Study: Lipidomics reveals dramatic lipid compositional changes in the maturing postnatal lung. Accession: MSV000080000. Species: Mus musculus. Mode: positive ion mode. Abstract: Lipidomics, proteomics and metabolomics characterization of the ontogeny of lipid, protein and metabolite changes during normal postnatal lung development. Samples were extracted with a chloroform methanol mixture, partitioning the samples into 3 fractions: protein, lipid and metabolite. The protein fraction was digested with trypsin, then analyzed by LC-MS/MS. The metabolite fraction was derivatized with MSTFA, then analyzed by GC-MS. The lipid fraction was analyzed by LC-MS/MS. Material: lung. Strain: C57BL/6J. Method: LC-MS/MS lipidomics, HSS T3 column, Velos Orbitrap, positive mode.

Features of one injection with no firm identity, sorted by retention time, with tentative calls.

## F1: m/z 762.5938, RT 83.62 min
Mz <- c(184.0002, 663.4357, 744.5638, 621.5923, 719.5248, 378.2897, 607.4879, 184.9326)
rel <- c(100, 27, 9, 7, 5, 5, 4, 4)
assignment <- c("C3H7NO6P+", NA, NA, NA, NA, NA, NA, NA)
Identity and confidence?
Probably PC 34:0, C42H84NO8P, as [M+H]+. (p = 0.73)

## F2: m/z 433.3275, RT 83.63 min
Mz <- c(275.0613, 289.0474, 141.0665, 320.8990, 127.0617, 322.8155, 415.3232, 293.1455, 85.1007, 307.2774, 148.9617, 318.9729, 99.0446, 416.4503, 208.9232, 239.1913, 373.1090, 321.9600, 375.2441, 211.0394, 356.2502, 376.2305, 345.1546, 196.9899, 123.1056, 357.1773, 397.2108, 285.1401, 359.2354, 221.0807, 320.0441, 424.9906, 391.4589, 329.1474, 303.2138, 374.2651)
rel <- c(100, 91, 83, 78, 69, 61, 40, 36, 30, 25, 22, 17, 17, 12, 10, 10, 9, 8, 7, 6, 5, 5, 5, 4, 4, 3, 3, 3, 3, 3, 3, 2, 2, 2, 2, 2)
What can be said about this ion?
Best ion formula, uncertain: C27H45O4+. Some main peaks are unassigned, so the spectrum may be mixed.

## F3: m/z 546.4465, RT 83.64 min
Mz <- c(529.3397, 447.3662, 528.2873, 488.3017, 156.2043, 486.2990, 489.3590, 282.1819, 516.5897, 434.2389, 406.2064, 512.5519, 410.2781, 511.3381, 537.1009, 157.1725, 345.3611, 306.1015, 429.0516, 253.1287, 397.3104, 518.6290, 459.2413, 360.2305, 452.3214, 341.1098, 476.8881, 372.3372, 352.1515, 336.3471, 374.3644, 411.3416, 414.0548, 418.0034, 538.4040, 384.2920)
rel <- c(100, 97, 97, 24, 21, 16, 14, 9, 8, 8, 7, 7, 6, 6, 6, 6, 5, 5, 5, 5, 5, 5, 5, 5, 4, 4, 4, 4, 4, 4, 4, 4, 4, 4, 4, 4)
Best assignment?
Best ion formula, uncertain: C34H60NO4+. Some main peaks are unassigned, so the spectrum may be mixed.

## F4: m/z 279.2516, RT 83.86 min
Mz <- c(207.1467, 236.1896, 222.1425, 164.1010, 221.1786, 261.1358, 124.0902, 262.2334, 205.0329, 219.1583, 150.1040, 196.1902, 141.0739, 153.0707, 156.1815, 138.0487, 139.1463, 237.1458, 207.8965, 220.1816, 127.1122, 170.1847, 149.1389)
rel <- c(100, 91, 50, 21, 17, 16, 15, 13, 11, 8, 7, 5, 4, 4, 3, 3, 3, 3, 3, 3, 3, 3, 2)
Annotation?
Best ion formula, uncertain: C16H31N4+. A better scan would help confirm this. Some main peaks are unassigned, so the spectrum may be mixed.

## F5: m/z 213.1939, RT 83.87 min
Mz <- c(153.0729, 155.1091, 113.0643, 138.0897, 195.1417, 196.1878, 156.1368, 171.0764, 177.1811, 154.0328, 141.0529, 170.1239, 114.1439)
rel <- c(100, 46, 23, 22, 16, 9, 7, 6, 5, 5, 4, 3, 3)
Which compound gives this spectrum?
Best ion formula, uncertain: C12H25N2O+. A better scan would help confirm this. Some main peaks are unassigned, so the spectrum may be mixed.

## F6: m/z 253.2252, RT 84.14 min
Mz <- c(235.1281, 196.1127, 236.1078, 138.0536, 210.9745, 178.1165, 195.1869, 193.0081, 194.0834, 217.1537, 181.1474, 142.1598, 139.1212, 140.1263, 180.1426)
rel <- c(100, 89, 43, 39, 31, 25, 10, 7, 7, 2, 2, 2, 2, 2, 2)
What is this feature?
The ion is C15H29N2O+. A better scan would help confirm this. Some main peaks are unassigned, so the spectrum may be mixed.

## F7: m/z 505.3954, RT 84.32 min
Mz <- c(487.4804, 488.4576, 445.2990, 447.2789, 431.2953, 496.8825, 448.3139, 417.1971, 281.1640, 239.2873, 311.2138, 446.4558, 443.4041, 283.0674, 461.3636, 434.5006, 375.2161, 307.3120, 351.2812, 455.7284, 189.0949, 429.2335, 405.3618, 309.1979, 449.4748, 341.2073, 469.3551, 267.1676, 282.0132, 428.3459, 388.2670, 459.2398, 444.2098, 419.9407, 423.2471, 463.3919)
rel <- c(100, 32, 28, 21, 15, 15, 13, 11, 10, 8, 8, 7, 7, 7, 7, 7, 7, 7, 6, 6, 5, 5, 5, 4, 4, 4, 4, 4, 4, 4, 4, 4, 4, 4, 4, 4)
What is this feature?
Best ion formula, uncertain: C30H53N2O4+. A better scan would help confirm this. Some main peaks are unassigned, so the spectrum may be mixed.

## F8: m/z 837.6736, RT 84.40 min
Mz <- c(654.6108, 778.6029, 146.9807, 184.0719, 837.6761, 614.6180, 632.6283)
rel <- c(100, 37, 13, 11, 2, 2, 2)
assignment <- c("C42H81NNaO2+ (C5H14NO4P lost)", "C44H86NNaO6P+ (C3H9N lost)", "C2H5NaO4P+", NA, "C47H95N2NaO6P+ precursor", NA, NA)
Best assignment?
Probably SM 42:1;O2, C47H95N2O6P, as [M+Na]+. (p = 0.81)

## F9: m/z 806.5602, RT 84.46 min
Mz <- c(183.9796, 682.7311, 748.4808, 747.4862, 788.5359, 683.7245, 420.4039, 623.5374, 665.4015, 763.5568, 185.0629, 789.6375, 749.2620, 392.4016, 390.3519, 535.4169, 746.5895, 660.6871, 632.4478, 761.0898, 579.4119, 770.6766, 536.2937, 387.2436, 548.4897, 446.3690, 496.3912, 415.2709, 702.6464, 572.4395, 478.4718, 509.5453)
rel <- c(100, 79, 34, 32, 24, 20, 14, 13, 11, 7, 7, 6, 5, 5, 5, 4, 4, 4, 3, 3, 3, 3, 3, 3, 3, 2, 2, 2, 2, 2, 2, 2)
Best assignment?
Best ion formula, uncertain: C44H82NNaO8P+.

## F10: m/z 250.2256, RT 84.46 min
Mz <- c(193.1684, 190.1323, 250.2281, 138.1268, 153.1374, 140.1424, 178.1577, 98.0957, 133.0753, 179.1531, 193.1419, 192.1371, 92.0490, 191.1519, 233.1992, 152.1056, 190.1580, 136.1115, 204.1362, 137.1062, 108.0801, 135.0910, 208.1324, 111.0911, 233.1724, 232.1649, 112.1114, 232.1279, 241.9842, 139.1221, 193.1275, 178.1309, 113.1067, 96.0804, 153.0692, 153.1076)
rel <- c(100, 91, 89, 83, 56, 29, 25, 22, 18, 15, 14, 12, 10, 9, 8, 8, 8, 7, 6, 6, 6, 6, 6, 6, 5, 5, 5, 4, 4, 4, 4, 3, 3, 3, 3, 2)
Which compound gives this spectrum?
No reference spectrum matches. No confident formula. Small ions: 153.1374 C9H17N2+, 140.1424 C9H18N+, 138.1268 C9H16N+, 137.1062 C8H13N2+, 136.1115 C9H14N+, 135.0910 C8H11N2+, 111.0911 C6H11N2+, 108.0801 C7H10N+, 98.0957 C6H12N+, 92.0490 C6H6N+.

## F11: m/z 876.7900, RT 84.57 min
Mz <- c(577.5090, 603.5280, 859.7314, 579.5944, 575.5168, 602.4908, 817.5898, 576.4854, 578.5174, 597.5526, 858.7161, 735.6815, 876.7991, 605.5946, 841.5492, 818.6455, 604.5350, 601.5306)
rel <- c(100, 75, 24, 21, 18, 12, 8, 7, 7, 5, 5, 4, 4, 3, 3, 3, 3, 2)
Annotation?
The ion is C55H106NO6+. A better scan would help confirm this.

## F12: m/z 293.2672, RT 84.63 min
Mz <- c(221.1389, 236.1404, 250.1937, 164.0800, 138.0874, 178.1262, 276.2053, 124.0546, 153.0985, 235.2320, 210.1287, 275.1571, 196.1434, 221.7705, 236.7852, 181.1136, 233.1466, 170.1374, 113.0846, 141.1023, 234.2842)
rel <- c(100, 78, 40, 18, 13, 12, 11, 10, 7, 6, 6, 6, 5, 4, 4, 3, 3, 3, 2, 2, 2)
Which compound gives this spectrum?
The ion is C17H33N4+. A better scan would help confirm this. Some main peaks are unassigned, so the spectrum may be mixed.

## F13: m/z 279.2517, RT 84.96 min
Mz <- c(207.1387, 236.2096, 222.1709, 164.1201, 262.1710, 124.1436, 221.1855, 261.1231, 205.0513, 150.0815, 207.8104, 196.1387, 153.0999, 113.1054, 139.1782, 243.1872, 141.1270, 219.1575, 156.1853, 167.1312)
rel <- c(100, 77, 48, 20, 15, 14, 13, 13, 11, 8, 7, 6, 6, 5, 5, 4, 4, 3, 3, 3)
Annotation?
Best ion formula, uncertain: C16H31N4+. A better scan would help confirm this. Some main peaks are unassigned, so the spectrum may be mixed.

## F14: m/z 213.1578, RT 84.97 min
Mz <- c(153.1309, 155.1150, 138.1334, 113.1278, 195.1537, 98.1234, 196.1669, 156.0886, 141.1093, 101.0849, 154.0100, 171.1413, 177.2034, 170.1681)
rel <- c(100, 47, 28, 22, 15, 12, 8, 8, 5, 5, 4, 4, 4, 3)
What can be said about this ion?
The ion is C11H21N2O2+. A better scan would help confirm this. Some main peaks are unassigned, so the spectrum may be mixed.

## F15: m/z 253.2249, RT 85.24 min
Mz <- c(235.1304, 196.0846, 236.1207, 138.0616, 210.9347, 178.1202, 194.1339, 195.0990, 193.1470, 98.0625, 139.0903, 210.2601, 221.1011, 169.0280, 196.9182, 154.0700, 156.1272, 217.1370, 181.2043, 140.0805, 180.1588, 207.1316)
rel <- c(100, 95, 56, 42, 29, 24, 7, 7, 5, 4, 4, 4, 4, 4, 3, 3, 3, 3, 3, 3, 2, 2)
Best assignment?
The ion is C15H29N2O+. A better scan would help confirm this. Some main peaks are unassigned, so the spectrum may be mixed.

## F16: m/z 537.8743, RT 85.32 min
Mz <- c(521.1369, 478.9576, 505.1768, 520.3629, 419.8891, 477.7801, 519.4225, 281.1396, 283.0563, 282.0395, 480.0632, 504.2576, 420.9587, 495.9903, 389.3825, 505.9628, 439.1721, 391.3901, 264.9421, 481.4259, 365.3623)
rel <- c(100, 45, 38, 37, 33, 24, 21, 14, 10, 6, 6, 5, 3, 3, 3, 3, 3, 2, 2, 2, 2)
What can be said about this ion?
Reads as inorganic or metal-containing ion. A better scan would help confirm this. (p = 0.78)
